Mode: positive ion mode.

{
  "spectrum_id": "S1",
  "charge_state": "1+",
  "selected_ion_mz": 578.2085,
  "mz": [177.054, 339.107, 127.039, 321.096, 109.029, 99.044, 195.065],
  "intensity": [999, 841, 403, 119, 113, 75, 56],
  "ann": ["C10H9O3+", "C16H19O8+", "", "C16H17O7+", "C6H5O2+", "C5H7O2+", "C10H11O4+"]
}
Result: Tentatively COc1cc(C=CC(=O)OCC2OC(CO)(OC3OC(COC(C)=O)C(O)C(O)C3O)C(O)C2O)ccc1O or a related isomer (C24H32O15, [M+NH4]+). Estimated probability 0.53. Retention 4.5 min.
Ranked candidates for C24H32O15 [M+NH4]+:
  COc1cc(C=CC(=O)OCC2OC(CO)(OC3OC(COC(C)=O)C(O)C(O)C3O)C(O)C2O)ccc1O 0.23
  something else 0.77

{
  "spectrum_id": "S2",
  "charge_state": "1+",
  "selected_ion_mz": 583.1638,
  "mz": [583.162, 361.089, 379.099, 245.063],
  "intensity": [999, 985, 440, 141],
  "ann": ["C24H32NaO15+ (precursor)", "C16H18NaO8+", "C16H20NaO9+", "C8H14NaO7+"]
}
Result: Tentatively COc1cc(C=CC(=O)OC2C(O)C(CO)OC2(CO)OC2OC(COC(C)=O)C(O)C(O)C2O)ccc1O or a related isomer (C24H32O15, [M+Na]+). Estimated probability 0.52. Retention 4.5 min.
Ranked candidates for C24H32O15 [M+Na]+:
  COc1cc(C=CC(=O)OC2C(O)C(CO)OC2(CO)OC2OC(COC(C)=O)C(O)C(O)C2O)ccc1O 0.18
  COc1cc(C=CC(=O)OCC2OC(CO)(OC3OC(COC(C)=O)C(O)C(O)C3O)C(O)C2O)ccc1O 0.09
  COc1cc(C=CC(=O)OC2C(O)C(CO)OC2(CO)OC2OC(CO)C(O)C(O)C2OC(C)=O)ccc1O (in silico) 0.06
  something else 0.67

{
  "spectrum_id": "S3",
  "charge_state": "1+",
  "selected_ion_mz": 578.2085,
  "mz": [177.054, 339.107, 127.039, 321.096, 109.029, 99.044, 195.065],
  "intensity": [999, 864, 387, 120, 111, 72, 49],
  "ann": ["C10H9O3+", "C16H19O8+", "", "C16H17O7+", "C6H5O2+", "C5H7O2+", "C10H11O4+"]
}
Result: Tentatively COc1cc(C=CC(=O)OCC2OC(CO)(OC3OC(COC(C)=O)C(O)C(O)C3O)C(O)C2O)ccc1O or a related isomer (C24H32O15, [M+NH4]+). Likely class: Cinnamic acids and derivatives. Estimated probability 0.53. Retention 4.5 min.
Ranked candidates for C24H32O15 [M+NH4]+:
  COc1cc(C=CC(=O)OCC2OC(CO)(OC3OC(COC(C)=O)C(O)C(O)C3O)C(O)C2O)ccc1O 0.23
  something else 0.77

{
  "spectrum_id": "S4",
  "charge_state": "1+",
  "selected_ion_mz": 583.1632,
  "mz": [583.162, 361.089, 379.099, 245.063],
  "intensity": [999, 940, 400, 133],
  "ann": ["C24H32NaO15+ (precursor)", "C16H18NaO8+", "C16H20NaO9+", "C8H14NaO7+"]
}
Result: Tentatively COc1cc(C=CC(=O)OC2C(O)C(CO)OC2(CO)OC2OC(COC(C)=O)C(O)C(O)C2O)ccc1O or a related isomer (C24H32O15, [M+Na]+). Likely class: Cinnamic acids and derivatives. Estimated probability 0.52. Retention 4.5 min.
Ranked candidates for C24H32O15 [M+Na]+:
  COc1cc(C=CC(=O)OC2C(O)C(CO)OC2(CO)OC2OC(COC(C)=O)C(O)C(O)C2O)ccc1O 0.18
  COc1cc(C=CC(=O)OCC2OC(CO)(OC3OC(COC(C)=O)C(O)C(O)C3O)C(O)C2O)ccc1O 0.09
  COc1cc(C=CC(=O)OC2C(O)C(CO)OC2(CO)OC2OC(CO)C(O)C(O)C2OC(C)=O)ccc1O (in silico) 0.06
  something else 0.67

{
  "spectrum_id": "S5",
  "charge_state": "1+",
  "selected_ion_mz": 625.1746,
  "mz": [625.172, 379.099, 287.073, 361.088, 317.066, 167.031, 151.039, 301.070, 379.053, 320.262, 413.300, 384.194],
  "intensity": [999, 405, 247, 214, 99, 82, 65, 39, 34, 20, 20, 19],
  "ann": ["C26H34NaO16+ (precursor)", "C16H20NaO9+", "C10H16NaO8+", "C16H18NaO8+", "C16H13O7+", "C6H8NaO4+", "C8H7O3+", "", "C13H15O13+", "", "", ""]
}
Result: C26H34NaO16+; most likely C26H34O16 as [M+Na]+. No structure assigned. Likely class: Cinnamic acids and derivatives. Estimated probability 0.81. Retention 4.5 min.

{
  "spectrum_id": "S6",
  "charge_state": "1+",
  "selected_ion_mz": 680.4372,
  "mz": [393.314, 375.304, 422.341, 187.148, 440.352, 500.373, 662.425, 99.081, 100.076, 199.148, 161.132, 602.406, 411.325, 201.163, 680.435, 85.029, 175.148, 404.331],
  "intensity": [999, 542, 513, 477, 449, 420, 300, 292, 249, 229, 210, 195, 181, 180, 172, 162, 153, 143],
  "ann": ["C28H41O+", "", "C29H44NO+", "C14H19+", "C29H46NO2+", "C31H50NO4+", "C37H60NO9+", "C6H11O+", "C5H10NO+", "C15H19+", "C12H17+", "C35H56NO7+", "C28H43O2+", "C15H21+", "C37H62NO10+ (precursor)", "C4H5O2+", "C13H19+", "C26H44O3+•"]
}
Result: Ion formula probably C37H62NO10+. Estimated probability 0.78. Retention 4.5 min.

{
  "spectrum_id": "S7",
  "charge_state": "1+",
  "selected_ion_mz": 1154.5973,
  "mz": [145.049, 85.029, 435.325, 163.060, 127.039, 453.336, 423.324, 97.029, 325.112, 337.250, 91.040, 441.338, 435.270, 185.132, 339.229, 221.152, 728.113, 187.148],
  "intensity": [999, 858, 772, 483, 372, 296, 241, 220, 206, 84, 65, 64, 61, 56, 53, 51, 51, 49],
  "ann": ["C6H9O4+", "C4H5O2+", "C30H43O2+", "C6H11O5+", "", "C30H45O3+", "", "C5H5O2+", "C12H21O10+", "", "C3H7O3+", "C29H45O3+", "C32H35O+", "C14H17+", "", "", "", "C14H19+"]
}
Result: C54H92NO25+; most likely C54H88O25 as [M+NH4]+. No structure assigned. Likely class: Prenol lipids. Estimated probability 0.77. Retention 4.5 min.

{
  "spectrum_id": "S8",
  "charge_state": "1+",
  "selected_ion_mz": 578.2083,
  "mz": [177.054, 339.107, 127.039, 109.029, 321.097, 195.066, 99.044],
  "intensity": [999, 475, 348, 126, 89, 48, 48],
  "ann": ["C10H9O3+", "C16H19O8+", "", "C6H5O2+", "C16H17O7+", "C10H11O4+", "C5H7O2+"]
}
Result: Tentatively COc1cc(C=CC(=O)OCC2OC(CO)(OC3OC(COC(C)=O)C(O)C(O)C3O)C(O)C2O)ccc1O or a related isomer (C24H32O15, [M+NH4]+). Likely class: Cinnamic acids and derivatives. Estimated probability 0.53. Retention 4.6 min.
Ranked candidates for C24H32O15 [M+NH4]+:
  COc1cc(C=CC(=O)OCC2OC(CO)(OC3OC(COC(C)=O)C(O)C(O)C3O)C(O)C2O)ccc1O 0.23
  something else 0.77

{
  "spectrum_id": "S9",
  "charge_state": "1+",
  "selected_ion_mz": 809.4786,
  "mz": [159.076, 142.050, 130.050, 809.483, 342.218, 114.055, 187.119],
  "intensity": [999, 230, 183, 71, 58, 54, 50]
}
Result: Fragments with one fitting formula: 159.076 C6H11N2O3+, 142.050 C6H8NO3+, 130.050 C5H8NO3+, 114.055 C5H8NO2+. Retention 4.7 min.

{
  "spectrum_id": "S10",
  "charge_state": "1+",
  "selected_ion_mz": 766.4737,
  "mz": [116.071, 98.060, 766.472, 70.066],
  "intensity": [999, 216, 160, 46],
  "ann": ["C5H10NO2+", "C5H8NO+", "C41H68NO12+ (precursor)", "C4H8N+"]
}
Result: Ion formula probably C41H68NO12+. Estimated probability 0.53. Retention 4.7 min.

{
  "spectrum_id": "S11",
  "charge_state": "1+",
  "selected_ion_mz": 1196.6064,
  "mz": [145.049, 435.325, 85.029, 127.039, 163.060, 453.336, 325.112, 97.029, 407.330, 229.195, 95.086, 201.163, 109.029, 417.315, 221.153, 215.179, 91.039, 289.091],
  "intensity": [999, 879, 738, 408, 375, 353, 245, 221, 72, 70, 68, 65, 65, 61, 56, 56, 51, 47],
  "ann": ["C6H9O4+", "C30H43O2+", "C4H5O2+", "", "C6H11O5+", "C30H45O3+", "C12H21O10+", "C5H5O2+", "C29H43O+", "C17H25+", "C7H11+", "C15H21+", "C6H5O2+", "C30H41O+", "C14H21O2+", "C16H23+", "C3H7O3+", "C12H17O8+"]
}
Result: Tentatively CC(=O)OCC1(C)C(OC2OC(CO)C(O)C(OC3OC(CO)C(O)C(O)C3O)C2O)C(O)CC2(C)C1CCC1(C)C2CC=C2C3CC(C)(C)CCC3(C(=O)OC3OC(COC4OC(CO)C(O)C(O)C4O)C(O)C(O)C3O)CCC21C or a related isomer (C56H90O26, [M+NH4]+). Likely class: Prenol lipids. Estimated probability 0.52. Retention 4.7 min.

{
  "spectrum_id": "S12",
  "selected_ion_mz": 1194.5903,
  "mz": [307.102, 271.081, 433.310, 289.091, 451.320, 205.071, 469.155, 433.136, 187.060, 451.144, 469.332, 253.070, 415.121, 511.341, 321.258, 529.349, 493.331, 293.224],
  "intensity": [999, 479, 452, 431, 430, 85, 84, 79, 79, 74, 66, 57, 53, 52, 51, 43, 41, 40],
  "ann": ["C12H19O9+", "C12H15O7+", "C30H41O2+", "C12H17O8+", "C30H43O3+", "C8H13O6+", "C18H29O14+", "C18H25O12+", "C8H11O5+", "C18H27O13+", "C30H45O4+", "C12H13O6+", "", "C32H47O5+", "C24H33+", "", "C32H45O4+", ""]
}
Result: Ion formula probably C56H92NO26+. Estimated probability 0.65. Retention 4.7 min.

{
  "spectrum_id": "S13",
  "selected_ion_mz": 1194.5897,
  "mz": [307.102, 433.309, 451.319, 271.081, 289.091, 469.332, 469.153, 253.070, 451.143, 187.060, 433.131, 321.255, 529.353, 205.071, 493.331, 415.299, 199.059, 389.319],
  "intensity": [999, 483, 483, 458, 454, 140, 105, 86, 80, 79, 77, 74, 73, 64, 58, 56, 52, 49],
  "ann": ["C12H19O9+", "C30H41O2+", "C30H43O3+", "C12H15O7+", "C12H17O8+", "C30H45O4+", "C28H23NO6+•", "C12H13O6+", "C18H27O13+", "C8H11O5+", "", "", "", "C8H13O6+", "C32H45O4+", "C30H39O+", "", "C29H41+"]
}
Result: Ion formula probably C56H92NO26+. Estimated probability 0.65. Retention 4.7 min.

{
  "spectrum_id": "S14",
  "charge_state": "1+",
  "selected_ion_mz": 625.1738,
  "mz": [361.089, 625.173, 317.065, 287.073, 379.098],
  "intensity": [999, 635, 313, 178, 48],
  "ann": ["C16H18NaO8+", "C26H34NaO16+ (precursor)", "", "C10H16NaO8+", ""]
}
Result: C26H34NaO16+; most likely C26H34O16 as [M+Na]+. No structure assigned. Likely class: Cinnamic acids and derivatives. Estimated probability 0.86. Retention 4.7 min.

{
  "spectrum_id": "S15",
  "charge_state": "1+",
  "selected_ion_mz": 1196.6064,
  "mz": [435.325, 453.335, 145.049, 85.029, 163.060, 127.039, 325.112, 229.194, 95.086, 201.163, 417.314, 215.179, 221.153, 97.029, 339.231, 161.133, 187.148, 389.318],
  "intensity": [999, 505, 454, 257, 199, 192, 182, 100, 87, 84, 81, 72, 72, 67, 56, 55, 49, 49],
  "ann": ["C30H43O2+", "C30H45O3+", "C6H9O4+", "C4H5O2+", "C6H11O5+", "", "C12H21O10+", "", "C7H11+", "C15H21+", "C30H41O+", "C16H23+", "C14H21O2+", "C5H5O2+", "C23H31O2+", "C12H17+", "C14H19+", ""]
}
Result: Tentatively CC(=O)OCC1(C)C(OC2OC(CO)C(O)C(OC3OC(CO)C(O)C(O)C3O)C2O)C(O)CC2(C)C1CCC1(C)C2CC=C2C3CC(C)(C)CCC3(C(=O)OC3OC(COC4OC(CO)C(O)C(O)C4O)C(O)C(O)C3O)CCC21C or a related isomer (C56H90O26, [M+NH4]+). Likely class: Prenol lipids. Estimated probability 0.52. Retention 4.8 min.

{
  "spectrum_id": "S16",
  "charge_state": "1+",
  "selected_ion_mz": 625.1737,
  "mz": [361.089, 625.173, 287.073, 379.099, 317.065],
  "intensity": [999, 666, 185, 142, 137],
  "ann": ["C16H18NaO8+", "C26H34NaO16+ (precursor)", "C10H16NaO8+", "C16H20NaO9+", ""]
}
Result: C26H34NaO16+; most likely C26H34O16 as [M+Na]+. No structure assigned. Likely class: Cinnamic acids and derivatives. Estimated probability 0.86. Retention 4.8 min.

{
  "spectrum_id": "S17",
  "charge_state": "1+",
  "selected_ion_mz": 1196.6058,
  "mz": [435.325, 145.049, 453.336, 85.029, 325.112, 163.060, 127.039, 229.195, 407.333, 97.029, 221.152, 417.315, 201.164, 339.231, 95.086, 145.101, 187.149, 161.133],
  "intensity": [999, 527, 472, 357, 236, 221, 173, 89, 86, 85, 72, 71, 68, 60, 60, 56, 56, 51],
  "ann": ["C30H43O2+", "C6H9O4+", "C30H45O3+", "C4H5O2+", "C12H21O10+", "C6H11O5+", "", "C17H25+", "C29H43O+", "C5H5O2+", "", "C30H41O+", "C15H21+", "C23H31O2+", "C7H11+", "C11H13+", "C14H19+", "C12H17+"]
}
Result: Tentatively CC(=O)OCC1(C)C(OC2OC(CO)C(O)C(OC3OC(CO)C(O)C(O)C3O)C2O)C(O)CC2(C)C1CCC1(C)C2CC=C2C3CC(C)(C)CCC3(C(=O)OC3OC(COC4OC(CO)C(O)C(O)C4O)C(O)C(O)C3O)CCC21C or a related isomer (C56H90O26, [M+NH4]+). Likely class: Prenol lipids. Estimated probability 0.52. Retention 4.8 min.

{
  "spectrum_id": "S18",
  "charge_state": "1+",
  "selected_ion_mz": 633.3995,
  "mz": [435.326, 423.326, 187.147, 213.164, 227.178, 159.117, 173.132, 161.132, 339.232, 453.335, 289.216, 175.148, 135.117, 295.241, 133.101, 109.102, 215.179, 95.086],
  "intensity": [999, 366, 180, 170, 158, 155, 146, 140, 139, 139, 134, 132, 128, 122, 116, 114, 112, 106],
  "ann": ["C30H43O2+", "C29H43O2+", "C14H19+", "C16H21+", "", "C12H15+", "C13H17+", "C12H17+", "C23H31O2+", "C30H45O3+", "C19H29O2+", "C13H19+", "C10H15+", "", "C10H13+", "C8H13+", "C16H23+", "C7H11+"]
}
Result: Ion formula probably C36H57O9+. Estimated probability 0.84. Retention 4.8 min.

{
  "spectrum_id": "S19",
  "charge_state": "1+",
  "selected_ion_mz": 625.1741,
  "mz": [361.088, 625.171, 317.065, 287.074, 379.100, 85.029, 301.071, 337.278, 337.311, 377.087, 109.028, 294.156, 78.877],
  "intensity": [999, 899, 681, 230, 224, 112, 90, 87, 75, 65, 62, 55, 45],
  "ann": ["C16H18NaO8+", "C26H34NaO16+ (precursor)", "C16H13O7+", "C10H16NaO8+", "C16H20NaO9+", "C4H5O2+", "C16H13O6+", "", "", "C18H17O9+", "C6H5O2+", "", ""]
}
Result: C26H34NaO16+; most likely C26H34O16 as [M+Na]+. No structure assigned. Estimated probability 0.83. Retention 4.8 min.

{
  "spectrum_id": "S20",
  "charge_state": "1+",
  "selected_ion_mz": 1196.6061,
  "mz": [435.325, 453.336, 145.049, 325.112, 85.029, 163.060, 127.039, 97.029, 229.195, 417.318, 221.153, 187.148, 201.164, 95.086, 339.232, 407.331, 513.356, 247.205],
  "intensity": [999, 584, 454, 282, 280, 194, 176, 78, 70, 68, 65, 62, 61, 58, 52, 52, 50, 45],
  "ann": ["C30H43O2+", "C30H45O3+", "C6H9O4+", "C12H21O10+", "C4H5O2+", "C6H11O5+", "", "C5H5O2+", "C17H25+", "C30H41O+", "C14H21O2+", "C14H19+", "C15H21+", "C7H11+", "C23H31O2+", "C29H43O+", "C32H49O5+", "C17H27O+"]
}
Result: Tentatively CC(=O)OCC1(C)C(OC2OC(CO)C(O)C(OC3OC(CO)C(O)C(O)C3O)C2O)C(O)CC2(C)C1CCC1(C)C2CC=C2C3CC(C)(C)CCC3(C(=O)OC3OC(COC4OC(CO)C(O)C(O)C4O)C(O)C(O)C3O)CCC21C or a related isomer (C56H90O26, [M+NH4]+). Estimated probability 0.52. Retention 4.8 min.

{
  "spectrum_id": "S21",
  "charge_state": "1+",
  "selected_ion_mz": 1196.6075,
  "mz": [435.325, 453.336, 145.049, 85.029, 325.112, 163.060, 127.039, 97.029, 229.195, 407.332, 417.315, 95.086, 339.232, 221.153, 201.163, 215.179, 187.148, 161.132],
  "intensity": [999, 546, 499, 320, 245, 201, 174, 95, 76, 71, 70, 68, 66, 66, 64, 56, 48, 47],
  "ann": ["C30H43O2+", "C30H45O3+", "C6H9O4+", "C4H5O2+", "C12H21O10+", "C6H11O5+", "", "C5H5O2+", "C17H25+", "C29H43O+", "C30H41O+", "C7H11+", "C23H31O2+", "C14H21O2+", "C15H21+", "C16H23+", "C14H19+", "C12H17+"]
}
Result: Tentatively CC(=O)OCC1(C)C(OC2OC(CO)C(O)C(OC3OC(CO)C(O)C(O)C3O)C2O)C(O)CC2(C)C1CCC1(C)C2CC=C2C3CC(C)(C)CCC3(C(=O)OC3OC(COC4OC(CO)C(O)C(O)C4O)C(O)C(O)C3O)CCC21C or a related isomer (C56H90O26, [M+NH4]+). Estimated probability 0.52. Retention 4.9 min.

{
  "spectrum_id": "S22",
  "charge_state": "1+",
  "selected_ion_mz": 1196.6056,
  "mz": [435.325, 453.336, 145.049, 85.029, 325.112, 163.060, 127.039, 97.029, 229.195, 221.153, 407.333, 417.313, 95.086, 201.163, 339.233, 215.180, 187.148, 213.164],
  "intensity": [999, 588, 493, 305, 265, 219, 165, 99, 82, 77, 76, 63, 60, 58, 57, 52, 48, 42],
  "ann": ["C30H43O2+", "C30H45O3+", "C6H9O4+", "C4H5O2+", "C12H21O10+", "C6H11O5+", "", "C5H5O2+", "C17H25+", "C14H21O2+", "C29H43O+", "", "C7H11+", "C15H21+", "C23H31O2+", "C16H23+", "C14H19+", "C16H21+"]
}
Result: Tentatively CC(=O)OCC1(C)C(OC2OC(CO)C(O)C(OC3OC(CO)C(O)C(O)C3O)C2O)C(O)CC2(C)C1CCC1(C)C2CC=C2C3CC(C)(C)CCC3(C(=O)OC3OC(COC4OC(CO)C(O)C(O)C4O)C(O)C(O)C3O)CCC21C or a related isomer (C56H90O26, [M+NH4]+). Likely class: Prenol lipids. Estimated probability 0.52. Retention 4.9 min.

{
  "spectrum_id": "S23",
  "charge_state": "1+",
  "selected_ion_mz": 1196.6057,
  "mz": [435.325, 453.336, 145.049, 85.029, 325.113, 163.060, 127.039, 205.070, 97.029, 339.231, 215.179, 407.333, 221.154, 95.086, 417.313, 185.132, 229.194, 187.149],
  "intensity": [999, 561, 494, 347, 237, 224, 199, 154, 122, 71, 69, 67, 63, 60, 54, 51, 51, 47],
  "ann": ["C30H43O2+", "C30H45O3+", "C6H9O4+", "C4H5O2+", "C12H21O10+", "C6H11O5+", "", "C8H13O6+", "C5H5O2+", "C23H31O2+", "C16H23+", "C29H43O+", "C14H21O2+", "C7H11+", "", "", "C17H25+", "C14H19+"]
}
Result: Tentatively CC(=O)OCC1(C)C(OC2OC(CO)C(O)C(OC3OC(CO)C(O)C(O)C3O)C2O)C(O)CC2(C)C1CCC1(C)C2CC=C2C3CC(C)(C)CCC3(C(=O)OC3OC(COC4OC(CO)C(O)C(O)C4O)C(O)C(O)C3O)CCC21C or a related isomer (C56H90O26, [M+NH4]+). Likely class: Prenol lipids. Estimated probability 0.52. Retention 4.9 min.

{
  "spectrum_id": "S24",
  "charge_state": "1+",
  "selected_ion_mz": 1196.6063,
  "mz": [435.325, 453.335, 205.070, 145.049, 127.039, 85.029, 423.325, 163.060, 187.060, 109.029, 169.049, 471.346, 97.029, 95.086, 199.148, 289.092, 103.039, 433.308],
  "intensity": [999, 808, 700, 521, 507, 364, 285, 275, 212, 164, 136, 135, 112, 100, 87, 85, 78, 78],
  "ann": ["C30H43O2+", "C30H45O3+", "C8H13O6+", "C6H9O4+", "", "C4H5O2+", "C29H43O2+", "C6H11O5+", "C8H11O5+", "C6H5O2+", "C8H9O4+", "C30H47O4+", "C5H5O2+", "C7H11+", "C15H19+", "C12H17O8+", "C4H7O3+", ""]
}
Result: Tentatively CC(=O)OCC1(C)C(OC2OC(CO)C(O)C(OC3OC(CO)C(O)C(O)C3O)C2O)C(O)CC2(C)C1CCC1(C)C2CC=C2C3CC(C)(C)CCC3(C(=O)OC3OC(COC4OC(CO)C(O)C(O)C4O)C(O)C(O)C3O)CCC21C or a related isomer (C56H90O26, [M+NH4]+). Likely class: Prenol lipids. Estimated probability 0.51. Retention 4.9 min.

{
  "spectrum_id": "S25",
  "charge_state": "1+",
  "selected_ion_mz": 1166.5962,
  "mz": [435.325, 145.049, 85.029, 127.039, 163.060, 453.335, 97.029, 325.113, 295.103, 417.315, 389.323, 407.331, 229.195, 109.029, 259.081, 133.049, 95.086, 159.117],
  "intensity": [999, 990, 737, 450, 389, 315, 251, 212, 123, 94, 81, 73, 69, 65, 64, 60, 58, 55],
  "ann": ["C30H43O2+", "C6H9O4+", "C4H5O2+", "", "C6H11O5+", "C30H45O3+", "C5H5O2+", "C12H21O10+", "C11H19O9+", "C30H41O+", "C29H41+", "C29H43O+", "C17H25+", "C6H5O2+", "C11H15O7+", "C5H9O4+", "C7H11+", "C12H15+"]
}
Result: Tentatively COC(=O)C1(C)CCC2(C(=O)OC3OC(CO)C(O)C(O)C3O)CCC3(C)C(=CCC4C5(C)CCC(OC6OC(CO)C(O)C(O)C6OC6OC(CO)C(O)C(O)C6OC6OC(CO)C(O)C(O)C6O)C(C)(C)C5CCC43C)C2C1 or a related isomer (C55H88O25, [M+NH4]+). Estimated probability 0.50. Retention 5.0 min.

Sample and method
Species: Hechtia texensis
Instrument: Orbitrap Fusion
Study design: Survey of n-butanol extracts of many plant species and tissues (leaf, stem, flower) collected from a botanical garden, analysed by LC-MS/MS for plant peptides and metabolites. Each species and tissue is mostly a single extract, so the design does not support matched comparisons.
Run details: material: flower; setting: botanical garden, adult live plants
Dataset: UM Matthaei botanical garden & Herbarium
